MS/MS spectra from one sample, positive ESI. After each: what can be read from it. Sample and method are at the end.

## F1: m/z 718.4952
89.060 180 C4H9O2+
133.086 107 C6H13O3+
199.169 999 C12H23O2+
200.173 58
Interpretation: [M+NH4]+ of C34H68O14; best candidate, uncertain: CCCCCCCCCC(=O)OCCOCCOCCOCCOCCOCCOCCOCCOCCOCCOCCOCCO. Estimated probability 0.62. Observed at 314 s.
Possible structures for C34H68O14 [M+NH4]+ (probability): CCCCCCCCCC(=O)OCCOCCOCCOCCOCCOCCOCCOCCOCCOCCOCCOCCO, p=0.62; other, p=0.38

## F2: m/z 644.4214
89.060 51 C4H9O2+
103.039 239 C4H7O3+
104.107 83
131.070 160 C6H11O3+
133.086 37
171.138 533 C10H19O2+
199.170 999 C12H23O2+
200.173 41
339.289 44 C21H39O3+
340.294 51
Interpretation: Tentative composition C30H62NO13+. Estimated probability 0.79. Observed at 317 s.

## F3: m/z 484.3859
57.070 115 C4H9+
71.086 159 C5H11+
85.101 222 C6H13+
89.060 999 C4H9O2+
104.107 95
117.091 34
133.086 579 C6H13O3+
177.112 145 C8H17O4+
184.074 115 C9H12O4+•
327.202 142 C14H31O8+
447.346 41
467.358 53 C24H51O8+
Interpretation: [M+NH4]+ of C24H50O8; a weak lead is CCCCCCCCCCOCCOCCOCCOCCOCCOCCOCCO or something close to it. Estimated probability 0.66. Observed at 319 s.
Possible structures for C24H50O8 [M+NH4]+ (probability): CCCCCCCCCCOCCOCCOCCOCCOCCOCCOCCO, p=0.66; other, p=0.34

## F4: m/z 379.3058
57.070 246 C4H9+
71.086 203 C5H11+
82.065 37
85.101 223 C6H13+
89.060 999 C4H9O2+
133.086 437 C6H13O3+
177.112 37
239.149 112 C10H23O6+
264.269 296
Interpretation: [M+H]+ of C20H42O6; a weak lead is 2-[2-[2-[2-(2-decoxyethoxy)ethoxy]ethoxy]ethoxy]ethanol, CCCCCCCCCCOCCOCCOCCOCCOCCO or something close to it. Estimated probability 0.61. Observed at 320 s.
Possible structures for C20H42O6 [M+H]+ (probability): 2-[2-[2-[2-(2-decoxyethoxy)ethoxy]ethoxy]ethoxy]ethanol, CCCCCCCCCCOCCOCCOCCOCCOCCO, p=0.61; CCCCCCC(C)CCOCCOCCOCCOCCOCCO, p=0.03; other, p=0.36

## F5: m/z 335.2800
57.070 172 C4H9+
71.086 231 C5H11+
85.101 220 C6H13+
89.060 999
107.071 78 C4H11O3+
133.086 403
151.097 103 C6H15O4+
177.112 63
195.123 309 C8H19O5+
Interpretation: [M+H]+ of C18H38O5; a weak lead is 2-[2-[2-(2-decoxyethoxy)ethoxy]ethoxy]ethanol, CCCCCCCCCCOCCOCCOCCOCCO or something close to it. Class: Organooxygen compounds. Estimated probability 0.70. Observed at 318 s.
Possible structures for C18H38O5 [M+H]+ (probability): 2-[2-[2-(2-decoxyethoxy)ethoxy]ethoxy]ethanol, CCCCCCCCCCOCCOCCOCCOCCO, p=0.70; other, p=0.30

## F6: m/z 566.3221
86.097 191 C5H12N+
104.107 999 C5H14NO+
146.982 223 C2H5NaO4P+
507.249 323 C25H41NaO7P+
508.255 40
566.323 56 C28H50NNaO7P+ precursor
Interpretation: Tentatively the lipid LPC 20:4 (C28H50NO7P, [M+Na]+). Estimated probability 0.55. Observed at 318 s.

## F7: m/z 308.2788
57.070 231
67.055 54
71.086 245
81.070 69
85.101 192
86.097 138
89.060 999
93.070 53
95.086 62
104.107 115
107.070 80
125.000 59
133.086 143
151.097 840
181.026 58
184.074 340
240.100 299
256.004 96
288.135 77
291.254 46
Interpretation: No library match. No formula scored well. Small ions: 151.097 C6H15O4+, 107.070 C4H11O3+, 104.107 C5H14NO+, 95.086 C7H11+, 93.070 C7H9+, 89.060 C4H9O2+, 86.097 C5H12N+, 85.101 C6H13+, 81.070 C6H9+, 71.086 C5H11+, 67.055 C5H7+, 57.070 C4H9+. Commonly read as 89.060 (polyethylene glycol unit), though other structures fit. Observed at 317 s.

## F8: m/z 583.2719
67.055 169 C5H7+
69.070 57 C5H9+
79.055 110 C6H7+
81.070 194 C6H9+
91.054 137 C7H7+
93.070 138 C7H9+
95.086 323 C7H11+
104.107 155
105.070 118 C8H9+
107.086 250 C8H11+
109.101 104 C8H13+
117.070 315 C9H9+
119.085 193 C9H11+
121.101 36
131.086 237 C10H11+
133.102 129 C10H13+
145.101 516 C11H13+
159.117 284 C12H15+
173.132 111 C13H17+
199.170 157 C12H23O2+
201.164 999 C15H21+
202.168 63
274.301 31
341.839 33
343.189 125 C19H28NaO4+
403.210 140 C21H32NaO6+
463.232 231
523.253 450
524.253 39
583.272 516 C27H44NaO12+ precursor
Interpretation: Likely formula C27H44O12 ([M+Na]+, ion C27H44NaO12+). This ion alone may not settle the call. Estimated probability 0.77. Observed at 317 s.

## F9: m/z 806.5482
89.060 205 C4H9O2+
133.086 109 C6H13O3+
199.169 999 C12H23O2+
200.172 50
Interpretation: [M+NH4]+ of C38H76O16, probably CCCCCCCCCC(=O)OCCOCCOCCOCCOCCOCCOCCOCCOCCOCCOCCOCCOCCOCCO. Estimated probability 0.73. Observed at 314 s.
Possible structures for C38H76O16 [M+NH4]+ (probability): CCCCCCCCCC(=O)OCCOCCOCCOCCOCCOCCOCCOCCOCCOCCOCCOCCOCCOCCO, p=0.73; other, p=0.27

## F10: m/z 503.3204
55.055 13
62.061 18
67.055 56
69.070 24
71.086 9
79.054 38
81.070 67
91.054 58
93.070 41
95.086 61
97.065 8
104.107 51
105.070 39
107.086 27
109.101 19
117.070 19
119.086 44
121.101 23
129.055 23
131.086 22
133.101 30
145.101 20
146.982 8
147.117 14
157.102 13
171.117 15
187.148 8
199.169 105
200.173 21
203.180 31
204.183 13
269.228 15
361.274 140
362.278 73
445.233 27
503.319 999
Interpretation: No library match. No formula scored well. Small ions: 171.117 C13H15+, 157.102 C12H13+, 147.117 C11H15+, 145.101 C11H13+, 133.101 C10H13+, 131.086 C10H11+, 129.055 C6H9O3+, 121.101 C9H13+, 119.086 C9H11+, 117.070 C9H9+, 109.101 C8H13+, 107.086 C8H11+, 105.070 C8H9+, 104.107 C5H14NO+, 97.065 C6H9O+, 95.086 C7H11+, 93.070 C7H9+, 91.054 C7H7+, 81.070 C6H9+, 79.054 C6H7+, 71.086 C5H11+, 69.070 C5H9+, 67.055 C5H7+, 62.061 C2H8NO+, 55.055 C4H7+. Commonly read as 104.107 (choline), 91.054 (benzyl or tropylium), though other structures fit. Observed at 313 s.

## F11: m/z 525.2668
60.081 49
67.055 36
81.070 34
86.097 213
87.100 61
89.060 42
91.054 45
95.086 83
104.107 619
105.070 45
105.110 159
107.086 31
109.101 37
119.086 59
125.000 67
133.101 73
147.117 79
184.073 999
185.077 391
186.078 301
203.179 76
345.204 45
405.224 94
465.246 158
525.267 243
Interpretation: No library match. No formula scored well. Losses from the precursor: C2H4O2 to 465.246. Small ions: 147.117 C11H15+, 133.101 C10H13+, 119.086 C9H11+, 104.107 C5H14NO+, 95.086 C7H11+, 86.097 C5H12N+. Commonly read as 104.107 (choline), though other structures fit. Observed at 330 s.

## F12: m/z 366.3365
55.055 69 C4H7+
57.070 32
60.081 38
67.055 264 C5H7+
69.070 166 C5H9+
79.055 38
81.070 400 C6H9+
83.086 94 C6H11+
93.070 59 C7H9+
95.086 388 C7H11+
97.101 43 C7H13+
107.086 52 C8H11+
109.101 151 C8H13+
119.086 38
121.101 48 C9H13+
123.117 68 C9H15+
137.133 36
307.263 999 C20H35O2+
308.266 135
366.337 806 C23H44NO2+ precursor
Interpretation: Tentatively the lipid FA 18:2 ester of choline (C23H44NO2, [M]+). Estimated probability 0.65. Observed at 330 s.

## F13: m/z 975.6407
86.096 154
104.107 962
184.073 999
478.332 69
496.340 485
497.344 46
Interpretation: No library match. No formula scored well. Small ions: 104.107 C5H14NO+, 86.096 C5H12N+. Commonly read as 104.107 (choline), though other structures fit. Observed at 328 s.

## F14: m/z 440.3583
57.070 157 C4H9+
71.086 192 C5H11+
73.065 32
85.101 199 C6H13+
87.044 43 C4H7O2+
89.060 999 C4H9O2+
95.086 39
107.085 34
121.101 33
133.086 512 C6H13O3+
177.112 141 C8H17O4+
177.164 45 C13H21+
283.175 196 C12H27O7+
319.188 31
379.210 73
380.212 41
423.332 99 C22H47O7+
Interpretation: [M+NH4]+ of C22H46O7; a weak lead is CCCCCCCCCCOCCOCCOCCOCCOCCOCCO or something close to it. Estimated probability 0.63. Observed at 320 s.
Possible structures for C22H46O7 [M+NH4]+ (probability): CCCCCCCCCCOCCOCCOCCOCCOCCOCCO, p=0.63; CC(C)CCCCCCCOCCOCCOCCOCCOCCOCCO, p=0.06; other, p=0.31

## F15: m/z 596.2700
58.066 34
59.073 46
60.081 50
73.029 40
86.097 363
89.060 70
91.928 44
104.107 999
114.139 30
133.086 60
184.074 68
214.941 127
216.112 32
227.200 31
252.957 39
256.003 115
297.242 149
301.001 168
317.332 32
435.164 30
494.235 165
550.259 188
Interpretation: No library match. No formula scored well. Small ions: 133.086 C6H13O3+, 104.107 C5H14NO+, 89.060 C4H9O2+, 86.097 C5H12N+. Commonly read as 104.107 (choline), though other structures fit. Observed at 329 s.

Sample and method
Organism or sample type: Homo sapiens
MS platform: Q Exactive
Preparation in this study: DDA LC-MS/MS on Q Exactive; plasma (NIST SRM 1950) alone or spiked with PEG or swab extract.
Run details: material: plasma (NIST SRM 1950); treatment: spiked with swab extract; method: DDA, Q Exactive
Project: KendrickMassFilter EvaluationDataset PUBLIC
